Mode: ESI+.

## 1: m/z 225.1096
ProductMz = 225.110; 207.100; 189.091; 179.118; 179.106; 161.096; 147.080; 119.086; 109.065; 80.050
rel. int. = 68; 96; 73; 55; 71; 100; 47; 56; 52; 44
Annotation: Mass differences fit H2O to 207.100. Small ions: 80.050 C5H6N+. Formula: undetermined. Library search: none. RT = 2.3 min

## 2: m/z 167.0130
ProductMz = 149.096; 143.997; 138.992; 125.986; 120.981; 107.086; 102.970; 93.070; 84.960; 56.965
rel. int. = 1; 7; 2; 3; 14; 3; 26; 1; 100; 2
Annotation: Likely inorganic or metal-containing ion. RT = 4.2 min

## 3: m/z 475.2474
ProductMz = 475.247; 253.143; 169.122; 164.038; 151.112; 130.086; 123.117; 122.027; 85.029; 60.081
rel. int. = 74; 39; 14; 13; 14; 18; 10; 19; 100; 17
label = C22H39N2O7S+ precursor; C14H21O4+; C10H17O2+; C5H10NO3S+; C10H15O+; C6H12NO2+; C9H15+; C3H8NO2S+; C4H5O2+; C3H10N+
Annotation: Likely formula C22H38N2O7S ([M+H]+, ion C22H39N2O7S+). RT = 3.3 min.
Structure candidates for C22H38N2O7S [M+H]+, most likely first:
- CCCCCC=CC(CC(=O)OC(CC(=O)[O-])C[N+](C)(C)C)SCC(NC(C)=O)C(=O)O (in silico): 0.15
- other: 0.85

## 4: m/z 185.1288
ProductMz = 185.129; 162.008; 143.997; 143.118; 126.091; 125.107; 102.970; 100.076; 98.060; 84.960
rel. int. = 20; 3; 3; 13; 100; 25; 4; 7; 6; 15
label = C9H17N2O2+ precursor; -; -; C7H15N2O+ (C2H2O lost); C7H12NO+ (C2H5NO lost); C7H13N2+ (C2H4O2 lost); -; C5H10NO+ (C4H7NO lost); C5H8NO+ (C4H9NO lost); -
Annotation: Likely formula C9H16N2O2 ([M+H]+, ion C9H17N2O2+). RT = 4.2 min.
Structure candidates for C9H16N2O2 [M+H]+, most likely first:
- N-[3-(2-oxopyrrolidin-1-yl)propyl]acetamide, CC(=O)NCCCN1CCCC1=O: 0.51
- other: 0.49

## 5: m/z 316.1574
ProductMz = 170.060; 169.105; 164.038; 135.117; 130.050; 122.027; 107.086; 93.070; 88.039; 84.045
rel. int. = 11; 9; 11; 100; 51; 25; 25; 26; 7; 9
label = C11H8NO+ (C4H18O3S lost); C10H17S+ (C5H9NO4 lost); C5H10NO3S+ (C10H16O lost); C10H15+ (C5H11NO4S lost); C5H8NO3+ (C10H18OS lost); C3H8NO2S+ (C12H18O2 lost); C8H11+; C7H9+; C3H6NO2+; C4H6NO+
Annotation: Ion formula probably C15H26NO4S+. A better scan would help confirm this. RT = 3.0 min

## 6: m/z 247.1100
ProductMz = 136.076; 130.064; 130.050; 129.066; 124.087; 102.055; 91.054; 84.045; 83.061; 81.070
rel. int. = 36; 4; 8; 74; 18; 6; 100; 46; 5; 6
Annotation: Ion formula probably C13H20KO2+. Another ion of the same compound would help confirm this. Much of the strong signal is not assigned to this ion. RT = 4.2 min

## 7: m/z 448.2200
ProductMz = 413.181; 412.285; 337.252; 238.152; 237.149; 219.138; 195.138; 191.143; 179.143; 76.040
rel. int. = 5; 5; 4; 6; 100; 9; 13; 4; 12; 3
label = C20H29O9+ (H2O + NH3 lost); -; -; -; C14H21O3+; C14H19O2+; C12H19O2+; -; C12H19O+; -
Annotation: Likely formula C20H30O10 ([M+NH4]+, ion C20H34NO10+). RT = 3.7 min

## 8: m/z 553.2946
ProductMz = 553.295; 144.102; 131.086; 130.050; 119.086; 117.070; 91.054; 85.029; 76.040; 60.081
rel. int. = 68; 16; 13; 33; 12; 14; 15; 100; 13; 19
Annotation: Small ions: 144.102 C7H14NO2+, 131.086 C10H11+, 130.050 C5H8NO3+, 119.086 C9H11+, 117.070 C9H9+, 91.054 C7H7+, 85.029 C4H5O2+, 76.040 C2H6NO2+, 60.081 C3H10N+. Possible markers: 85.029 (the acylcarnitine marker). Formula candidates: C28H45N2O7S+ (score 0.21, explains 100%). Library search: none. RT = 4.0 min

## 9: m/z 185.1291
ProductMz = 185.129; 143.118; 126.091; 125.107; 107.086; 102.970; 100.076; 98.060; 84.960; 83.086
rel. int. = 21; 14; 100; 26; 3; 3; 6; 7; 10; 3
label = C9H17N2O2+ precursor; C7H15N2O+ (C2H2O lost); C7H12NO+ (C2H5NO lost); C7H13N2+ (C2H4O2 lost); -; -; C5H10NO+ (C4H7NO lost); C5H8NO+ (C4H9NO lost); -; -
Annotation: [M+H]+ of C9H16N2O2; a weak lead is N-[3-(2-oxopyrrolidin-1-yl)propyl]acetamide, CC(=O)NCCCN1CCCC1=O or something close to it. RT = 3.6 min.
Structure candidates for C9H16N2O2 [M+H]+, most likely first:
- N-[3-(2-oxopyrrolidin-1-yl)propyl]acetamide, CC(=O)NCCCN1CCCC1=O: 0.46
- other: 0.54

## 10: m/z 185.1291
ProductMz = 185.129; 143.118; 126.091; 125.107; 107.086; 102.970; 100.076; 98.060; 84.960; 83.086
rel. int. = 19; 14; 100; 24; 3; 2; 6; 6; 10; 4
label = C9H17N2O2+ precursor; C7H15N2O+ (C2H2O lost); C7H12NO+ (C2H5NO lost); C7H13N2+ (C2H4O2 lost); -; -; C5H10NO+ (C4H7NO lost); C5H8NO+ (C4H9NO lost); -; C6H11+ (C3H6N2O2 lost)
Annotation: Likely formula C9H16N2O2 ([M+H]+, ion C9H17N2O2+). RT = 3.8 min.
Structure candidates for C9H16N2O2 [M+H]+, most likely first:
- N-[3-(2-oxopyrrolidin-1-yl)propyl]acetamide, CC(=O)NCCCN1CCCC1=O: 0.35
- other: 0.65

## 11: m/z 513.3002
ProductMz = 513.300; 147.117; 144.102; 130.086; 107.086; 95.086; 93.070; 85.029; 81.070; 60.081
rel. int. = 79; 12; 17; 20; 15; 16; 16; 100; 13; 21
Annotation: Small ions: 147.117 C11H15+, 107.086 C8H11+, 95.086 C7H11+, 93.070 C7H9+, 85.029 C4H5O2+, 81.070 C6H9+, 60.081 C3H10N+. Possible markers: 85.029 (the acylcarnitine marker). Formula candidates: C26H45N2O6S+ (score 0.16, explains 100%). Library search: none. RT = 3.5 min

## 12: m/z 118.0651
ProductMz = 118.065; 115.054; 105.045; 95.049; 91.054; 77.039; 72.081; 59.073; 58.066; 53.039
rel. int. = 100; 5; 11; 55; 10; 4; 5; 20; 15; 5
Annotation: Composition C8H8N+; not identified further. RT = 3.5 min

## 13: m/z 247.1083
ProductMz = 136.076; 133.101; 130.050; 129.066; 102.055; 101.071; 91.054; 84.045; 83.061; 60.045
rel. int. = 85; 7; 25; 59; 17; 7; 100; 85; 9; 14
label = C8H10NO+ (C5H5NO2 lost); C10H13+ (C3H2N2O3 lost); C5H8NO3+ (C8H7N lost); C5H9N2O2+ (C8H6O lost); C4H8NO2+ (C9H7NO lost); C4H9N2O+ (C9H6O2 lost); C7H7+ benzyl/tropylium; C4H6NO+ (C9H9NO2 lost); C4H7N2+ (C9H8O3 lost); C2H6NO+ (C11H9NO2 lost)
Annotation: [M+H-H2O]+ of C13H16N2O4, probably Phenylacetylglutamine, NC(=O)CCC(NC(=O)Cc1ccccc1)C(=O)O. RT = 2.1 min.
Structure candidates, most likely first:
- Phenylacetylglutamine, NC(=O)CCC(NC(=O)Cc1ccccc1)C(=O)O as [M+H-H2O]+: 0.87
- Antineoplaston A10, O=C1CCC(NC(=O)Cc2ccccc2)C(=O)N1 as [M+H]+: 0.07
- other: 0.06

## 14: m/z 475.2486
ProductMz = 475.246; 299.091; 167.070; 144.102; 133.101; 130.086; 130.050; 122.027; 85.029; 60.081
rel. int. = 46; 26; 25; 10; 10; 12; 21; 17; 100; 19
label = C22H39N2O7S+ precursor; C9H19N2O7S+ (C13H20 lost); C9H11O3+; C7H14NO2+; C10H13+; C6H12NO2+; C5H8NO3+; C3H8NO2S+; C4H5O2+; C3H10N+
Annotation: Likely formula C22H38N2O7S ([M+H]+, ion C22H39N2O7S+). A better scan would help confirm this. RT = 2.9 min.
Structure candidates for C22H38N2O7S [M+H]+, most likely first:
- CCCCCC=CC(CC(=O)OC(CC(=O)[O-])C[N+](C)(C)C)SCC(NC(C)=O)C(=O)O (in silico): 0.07
- CCCCCC=CC(CC(=O)OC(CCC(=O)[O-])[N+](C)(C)C)SCC(NC(C)=O)C(=O)O (in silico): 0.03
- other: 0.90

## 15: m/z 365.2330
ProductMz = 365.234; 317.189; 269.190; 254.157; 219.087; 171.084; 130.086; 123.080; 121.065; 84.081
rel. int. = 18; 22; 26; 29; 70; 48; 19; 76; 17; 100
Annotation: Small ions: 84.081 C5H10N+. Possible markers: 84.081 (lysine or pipecolate immonium). Formula: undetermined. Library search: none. RT = 3.0 min

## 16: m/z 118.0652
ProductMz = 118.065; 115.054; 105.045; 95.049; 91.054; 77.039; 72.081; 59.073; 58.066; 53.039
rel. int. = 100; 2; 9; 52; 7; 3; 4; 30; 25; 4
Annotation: Composition C8H8N+; not identified further. RT = 4.0 min

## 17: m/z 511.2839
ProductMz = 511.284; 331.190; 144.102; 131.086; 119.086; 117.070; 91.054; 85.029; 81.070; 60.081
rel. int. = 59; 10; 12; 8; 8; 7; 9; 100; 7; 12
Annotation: Small ions: 131.086 C10H11+, 119.086 C9H11+, 117.070 C9H9+, 91.054 C7H7+, 85.029 C4H5O2+, 81.070 C6H9+, 60.081 C3H10N+. Possible markers: 85.029 (the acylcarnitine marker). Formula candidates: C26H43N2O6S+ (score 0.37, explains 100%). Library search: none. RT = 3.4 min

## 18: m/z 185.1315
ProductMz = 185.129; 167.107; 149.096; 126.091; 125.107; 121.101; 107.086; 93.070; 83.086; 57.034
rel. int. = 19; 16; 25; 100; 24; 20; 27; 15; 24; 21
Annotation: Mass differences fit C6H6 to 107.086. Small ions: 121.101 C9H13+, 107.086 C8H11+, 93.070 C7H9+, 83.086 C6H11+. Formula: undetermined. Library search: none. RT = 2.1 min

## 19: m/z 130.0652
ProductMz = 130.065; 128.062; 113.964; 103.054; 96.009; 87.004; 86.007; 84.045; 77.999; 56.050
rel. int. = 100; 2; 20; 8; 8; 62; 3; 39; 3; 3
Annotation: Ion formula probably C9H8N+. Possibly formed in the source. Much of the strong signal is not assigned to this ion. RT = 3.8 min

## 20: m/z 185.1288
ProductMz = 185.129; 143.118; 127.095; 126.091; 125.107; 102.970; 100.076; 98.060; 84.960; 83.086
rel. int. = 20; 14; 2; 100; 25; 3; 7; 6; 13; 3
label = C9H17N2O2+ precursor; C7H15N2O+ (C2H2O lost); -; C7H12NO+ (C2H5NO lost); C7H13N2+ (C2H4O2 lost); -; C5H10NO+ (C4H7NO lost); C5H8NO+ (C4H9NO lost); -; -
Annotation: Likely formula C9H16N2O2 ([M+H]+, ion C9H17N2O2+). RT = 4.0 min.
Structure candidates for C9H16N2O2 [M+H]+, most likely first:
- N-[3-(2-oxopyrrolidin-1-yl)propyl]acetamide, CC(=O)NCCCN1CCCC1=O: 0.43
- other: 0.57

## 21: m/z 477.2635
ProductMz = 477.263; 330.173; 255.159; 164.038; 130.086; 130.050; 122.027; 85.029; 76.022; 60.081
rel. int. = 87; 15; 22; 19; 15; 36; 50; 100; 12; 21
label = C22H41N2O7S+ precursor; C16H28NO4S+ (C6H13NO3 lost); C14H23O4+; C5H10NO3S+; C6H12NO2+; C5H8NO3+; C3H8NO2S+; C4H5O2+; C2H6NS+; C3H10N+
Annotation: Likely formula C22H40N2O7S ([M+H]+, ion C22H41N2O7S+). RT = 3.2 min

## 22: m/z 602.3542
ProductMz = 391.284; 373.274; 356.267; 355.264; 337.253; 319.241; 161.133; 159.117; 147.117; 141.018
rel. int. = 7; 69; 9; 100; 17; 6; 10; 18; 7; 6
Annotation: Composition C30H52NO11+; not identified further. RT = 3.7 min

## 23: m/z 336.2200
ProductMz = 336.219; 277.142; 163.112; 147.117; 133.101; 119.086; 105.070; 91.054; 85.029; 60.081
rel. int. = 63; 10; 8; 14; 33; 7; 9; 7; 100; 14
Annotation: Formula candidates: C16H34NO4S+ (score 0.89, explains 87%). The first would be C16H33NO4S as [M+H]+. Under C16H34NO4S+: peaks explained: 163.112 C11H15O+, 147.117 C11H15+, 133.101 C10H13+, 119.086 C9H11+, 105.070 C8H9+, 91.054 C7H7+, 85.029 C4H5O2+, 60.081 C3H10N+. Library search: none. RT = 3.7 min

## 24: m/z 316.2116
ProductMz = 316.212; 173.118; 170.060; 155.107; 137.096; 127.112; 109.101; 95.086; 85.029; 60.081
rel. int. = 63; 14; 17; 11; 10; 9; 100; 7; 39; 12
label = C16H30NO5+ precursor; C9H17O3+ (C7H13NO2 lost); -; C9H15O2+ (C7H15NO3 lost); C9H13O+ (C7H17NO4 lost); C8H15O+ (C8H15NO4 lost); C8H13+; C7H11+; C4H5O2+; C3H10N+
Annotation: Tentatively the lipid CAR 9:1;O (C16H29NO5, [M+H]+). RT = 2.1 min

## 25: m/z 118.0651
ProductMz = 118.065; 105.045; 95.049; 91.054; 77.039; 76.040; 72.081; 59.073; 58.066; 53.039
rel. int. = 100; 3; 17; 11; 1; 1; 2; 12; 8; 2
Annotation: Composition C8H8N+; not identified further. RT = 2.1 min

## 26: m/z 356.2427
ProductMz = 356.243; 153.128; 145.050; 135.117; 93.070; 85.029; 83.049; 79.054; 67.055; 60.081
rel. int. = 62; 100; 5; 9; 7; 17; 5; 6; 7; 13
label = C19H34NO5+ precursor; C10H17O+; C6H9O4+; C10H15+; C7H9+; C4H5O2+; C5H7O+; C6H7+; C5H7+; C3H10N+
Annotation: Likely formula C19H33NO5 ([M+H]+, ion C19H34NO5+). RT = 3.7 min

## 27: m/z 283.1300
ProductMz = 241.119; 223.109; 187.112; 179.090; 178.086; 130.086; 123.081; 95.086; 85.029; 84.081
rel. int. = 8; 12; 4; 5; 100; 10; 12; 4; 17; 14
label = C11H17N2O4+ (C2H2O lost); -; -; -; C10H12NO2+ (C3H7NO3 lost); C6H12NO2+ (C7H7NO3 lost); C8H11O+ (C5H8N2O4 lost); C7H11+ (C6H8N2O5 lost); C4H5O2+ (C9H14N2O3 lost); C5H10N+ (C8H9NO5 lost)
Annotation: Ion formula probably C13H19N2O5+. A better scan would help confirm this. RT = 2.4 min

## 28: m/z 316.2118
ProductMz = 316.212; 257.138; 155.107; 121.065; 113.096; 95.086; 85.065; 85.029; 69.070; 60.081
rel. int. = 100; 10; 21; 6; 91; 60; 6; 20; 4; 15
label = C16H30NO5+ precursor; C13H21O5+ (C3H9N lost); C9H15O2+ (C7H15NO3 lost); C8H9O+ (C8H21NO4 lost); C7H13O+; C7H11+; C5H9O+; C4H5O2+; C5H9+; C3H10N+
Annotation: Likely formula C16H29NO5 ([M+H]+, ion C16H30NO5+). RT = 2.6 min

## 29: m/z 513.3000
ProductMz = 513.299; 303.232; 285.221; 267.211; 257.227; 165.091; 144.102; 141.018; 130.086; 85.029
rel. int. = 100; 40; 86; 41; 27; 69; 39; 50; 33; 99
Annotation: Small ions: 85.029 C4H5O2+. Formula candidates: C26H45N2O6S+ (score 0.30, explains 100%). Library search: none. RT = 3.8 min

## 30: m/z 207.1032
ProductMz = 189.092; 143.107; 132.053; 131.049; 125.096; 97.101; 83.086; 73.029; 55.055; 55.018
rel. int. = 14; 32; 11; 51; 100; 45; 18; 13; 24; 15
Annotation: Mass differences fit H2O to 189.092. Small ions: 97.101 C7H13+, 83.086 C6H11+, 73.029 C3H5O2+, 55.055 C4H7+, 55.018 C3H3O+. Formula: undetermined. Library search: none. RT = 2.7 min

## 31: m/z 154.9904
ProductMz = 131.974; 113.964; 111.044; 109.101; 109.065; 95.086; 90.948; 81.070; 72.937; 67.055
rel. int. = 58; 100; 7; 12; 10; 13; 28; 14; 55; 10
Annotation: Likely inorganic or metal-containing ion. RT = 4.0 min

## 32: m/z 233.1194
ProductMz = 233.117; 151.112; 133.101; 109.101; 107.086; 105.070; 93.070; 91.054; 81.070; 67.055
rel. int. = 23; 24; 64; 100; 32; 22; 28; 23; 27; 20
label = -; C10H15O+ (CH6O2S lost); C10H13+ (CH8O3S lost); C8H13+ (C3H8O3S lost); C8H11+ (C3H10O3S lost); C8H9+ (C3H12O3S lost); C7H9+ (C4H12O3S lost); C7H7+ (C4H14O3S lost); C6H9+ (C5H12O3S lost); C5H7+ (C6H14O3S lost)
Annotation: Ion formula probably C11H21O3S+. This spectrum alone may not be enough to confirm it. RT = 3.2 min

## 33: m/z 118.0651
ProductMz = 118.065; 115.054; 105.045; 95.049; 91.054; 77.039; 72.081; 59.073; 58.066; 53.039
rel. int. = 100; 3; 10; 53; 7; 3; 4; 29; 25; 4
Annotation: Composition C8H8N+; not identified further. RT = 3.9 min

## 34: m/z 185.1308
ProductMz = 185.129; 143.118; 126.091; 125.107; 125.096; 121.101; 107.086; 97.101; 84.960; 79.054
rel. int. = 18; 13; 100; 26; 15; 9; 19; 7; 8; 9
label = C9H17N2O2+ precursor; C7H15N2O+ (C2H2O lost); C7H12NO+ (C2H5NO lost); C7H13N2+ (C2H4O2 lost); C8H13O+ (CH4N2O lost); -; C8H11+ (CH6N2O2 lost); C7H13+ (C2H4N2O2 lost); -; C6H7+ (C3H10N2O2 lost)
Annotation: Likely formula C9H16N2O2 ([M+H]+, ion C9H17N2O2+). RT = 2.5 min

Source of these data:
Organism or sample type: Homo sapiens
Instrument: Q Exactive
Preparation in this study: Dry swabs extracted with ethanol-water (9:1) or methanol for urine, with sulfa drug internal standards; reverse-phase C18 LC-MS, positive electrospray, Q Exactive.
Clinical group: healthy
Method: C18 positive ESI, Q Exactive
Extract: methanol
Material: urine
Project: Amerindians UrbanizationGradient
MassIVE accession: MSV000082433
